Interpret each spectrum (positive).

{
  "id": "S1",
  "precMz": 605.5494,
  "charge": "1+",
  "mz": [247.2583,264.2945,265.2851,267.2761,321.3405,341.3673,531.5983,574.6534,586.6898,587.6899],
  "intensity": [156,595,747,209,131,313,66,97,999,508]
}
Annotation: Composition C39H73O4+; not identified further. This scan alone may not settle the call. Elutes at 1457 s.

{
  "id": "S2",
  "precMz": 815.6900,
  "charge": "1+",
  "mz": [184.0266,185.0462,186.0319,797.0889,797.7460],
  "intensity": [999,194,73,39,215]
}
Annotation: Tentative composition C47H94N2O6P+. The selected precursor is its M+2 isotope peak. Elutes at 1406 s.

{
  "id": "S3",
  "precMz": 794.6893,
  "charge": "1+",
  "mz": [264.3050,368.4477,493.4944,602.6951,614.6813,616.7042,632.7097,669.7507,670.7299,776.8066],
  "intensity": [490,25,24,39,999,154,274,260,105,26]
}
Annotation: Composition C48H92NO7+; not identified further. This scan alone may not settle the call. Elutes at 1474 s.

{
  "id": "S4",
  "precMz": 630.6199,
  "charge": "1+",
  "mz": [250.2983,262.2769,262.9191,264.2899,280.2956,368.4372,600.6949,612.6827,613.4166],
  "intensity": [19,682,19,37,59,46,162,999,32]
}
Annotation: Composition C42H80NO2+; not identified further. This scan alone may not settle the call. Some main peaks are unassigned, so the spectrum may be mixed. Elutes at 1477 s.

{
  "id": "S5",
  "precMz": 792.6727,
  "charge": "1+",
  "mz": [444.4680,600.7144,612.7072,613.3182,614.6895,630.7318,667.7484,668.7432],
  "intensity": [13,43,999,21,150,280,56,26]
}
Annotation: Composition C48H90NO7+; not identified further. This scan alone may not settle the call. Some main peaks are unassigned, so the spectrum may be mixed. Elutes at 1407 s.

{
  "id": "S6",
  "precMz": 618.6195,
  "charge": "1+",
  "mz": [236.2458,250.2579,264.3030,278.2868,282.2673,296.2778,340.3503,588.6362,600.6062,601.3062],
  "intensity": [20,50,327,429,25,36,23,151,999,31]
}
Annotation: Tentative composition C41H80NO2+. This scan alone may not settle the call. Elutes at 1487 s.

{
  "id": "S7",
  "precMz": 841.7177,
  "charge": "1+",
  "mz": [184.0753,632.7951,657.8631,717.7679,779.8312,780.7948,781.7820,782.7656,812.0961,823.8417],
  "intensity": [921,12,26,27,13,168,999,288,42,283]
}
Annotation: Tentative composition C49H98N2O6P+. This scan alone may not settle the call. Some main peaks are unassigned, so the spectrum may be mixed. Elutes at 1458 s.

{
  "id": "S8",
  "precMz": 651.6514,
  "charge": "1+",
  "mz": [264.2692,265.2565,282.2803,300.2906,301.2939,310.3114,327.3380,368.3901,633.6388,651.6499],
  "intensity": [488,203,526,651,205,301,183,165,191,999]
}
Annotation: Likely inorganic or metal-containing ion. This scan alone may not settle the call. Elutes at 1436 s.

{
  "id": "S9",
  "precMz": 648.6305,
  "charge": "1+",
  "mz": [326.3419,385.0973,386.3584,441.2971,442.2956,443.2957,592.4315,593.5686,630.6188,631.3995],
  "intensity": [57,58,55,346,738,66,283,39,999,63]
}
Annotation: Likely the lipid Cer 42:2;O2 (C42H81NO3, [M+H]+). Elutes at 1477 s.

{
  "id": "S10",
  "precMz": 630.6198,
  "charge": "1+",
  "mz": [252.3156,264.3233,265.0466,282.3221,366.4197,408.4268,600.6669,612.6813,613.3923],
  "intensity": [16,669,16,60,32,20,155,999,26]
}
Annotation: Composition C42H80NO2+; not identified further. This scan alone may not settle the call. Some main peaks are unassigned, so the spectrum may be mixed. Elutes at 1466 s.

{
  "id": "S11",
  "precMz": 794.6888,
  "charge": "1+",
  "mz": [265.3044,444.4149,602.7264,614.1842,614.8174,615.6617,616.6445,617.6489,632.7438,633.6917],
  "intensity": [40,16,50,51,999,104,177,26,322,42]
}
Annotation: Composition C48H92NO7+; not identified further. This scan alone may not settle the call. Some main peaks are unassigned, so the spectrum may be mixed. Elutes at 1462 s.

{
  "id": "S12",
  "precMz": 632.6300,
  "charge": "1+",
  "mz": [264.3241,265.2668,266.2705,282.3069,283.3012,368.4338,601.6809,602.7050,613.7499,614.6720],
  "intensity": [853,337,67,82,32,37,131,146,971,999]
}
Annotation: Likely inorganic or metal-containing ion. This scan alone may not settle the call. Elutes at 1466 s.

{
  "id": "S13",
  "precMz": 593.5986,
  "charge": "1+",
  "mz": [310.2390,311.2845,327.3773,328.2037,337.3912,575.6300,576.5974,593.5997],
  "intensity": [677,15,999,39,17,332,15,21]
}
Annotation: Tentative composition C38H77N2O2+. This scan alone may not settle the call. Some main peaks are unassigned, so the spectrum may be mixed. Elutes at 1433 s.

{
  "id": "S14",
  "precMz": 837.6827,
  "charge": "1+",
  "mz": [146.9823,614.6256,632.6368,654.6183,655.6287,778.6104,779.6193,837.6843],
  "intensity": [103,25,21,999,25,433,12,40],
  "assignment": ["C2H5NaO4P+","","","","","C44H86NNaO6P+ loss of C3H9N","","C47H95N2NaO6P+ precursor"]
}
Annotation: Likely the lipid SM 42:1;O2 (C47H95N2O6P, [M+Na]+). Elutes at 1459 s.

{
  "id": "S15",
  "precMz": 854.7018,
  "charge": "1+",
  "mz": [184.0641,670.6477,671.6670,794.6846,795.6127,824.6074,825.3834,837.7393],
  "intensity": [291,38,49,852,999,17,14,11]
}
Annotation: Tentative composition C50H97NO7P+. This scan alone may not settle the call. Elutes at 1447 s.

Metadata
Organism: Homo sapiens
Mass spectrometer: LTQ Velos ETD
This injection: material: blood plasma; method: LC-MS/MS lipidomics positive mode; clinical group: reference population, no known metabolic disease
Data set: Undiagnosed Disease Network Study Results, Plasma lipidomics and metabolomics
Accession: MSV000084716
